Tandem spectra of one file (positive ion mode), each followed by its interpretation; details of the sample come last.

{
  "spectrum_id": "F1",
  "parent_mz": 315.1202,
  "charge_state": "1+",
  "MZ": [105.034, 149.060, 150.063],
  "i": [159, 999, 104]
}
Tentatively Diethylene glycol dibenzoate, O=C(OCCOCCOC(=O)c1ccccc1)c1ccccc1 (C18H18O5, [M+H]+). This scan alone may not settle the call. Confidence 0.67. tR 60 s.
Ranked candidates for C18H18O5 [M+H]+: 67% Diethylene glycol dibenzoate, O=C(OCCOCCOC(=O)c1ccccc1)c1ccccc1; 33% none of these

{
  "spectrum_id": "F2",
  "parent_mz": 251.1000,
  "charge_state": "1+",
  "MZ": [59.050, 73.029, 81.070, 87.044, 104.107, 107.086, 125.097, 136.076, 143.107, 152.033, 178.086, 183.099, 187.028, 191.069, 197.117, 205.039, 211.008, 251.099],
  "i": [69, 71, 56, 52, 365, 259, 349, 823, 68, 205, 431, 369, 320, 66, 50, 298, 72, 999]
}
Likely formula C10H16N2O4 ([M+Na]+, ion C10H16N2NaO4+). Another ion of the same compound would help confirm this. Confidence 0.86. tR 60 s.

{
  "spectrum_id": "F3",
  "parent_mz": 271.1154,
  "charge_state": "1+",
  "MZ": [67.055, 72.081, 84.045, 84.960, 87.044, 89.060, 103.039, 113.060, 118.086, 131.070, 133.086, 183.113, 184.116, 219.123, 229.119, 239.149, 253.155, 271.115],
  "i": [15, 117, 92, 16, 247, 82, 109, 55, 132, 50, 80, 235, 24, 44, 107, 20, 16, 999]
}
Best ion formula, uncertain: C11H20NaO6+. This scan alone may not settle the call. tR 60 s.

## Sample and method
Sample origin: Homo sapiens
Instrument: Q Exactive
Sample metadata: method: C18 reverse phase, positive ESI, Q Exactive; extract: ethanol-water (9:1); time: day 0; material: feces
Tags: SEED, untargeted metabolomics, fecal
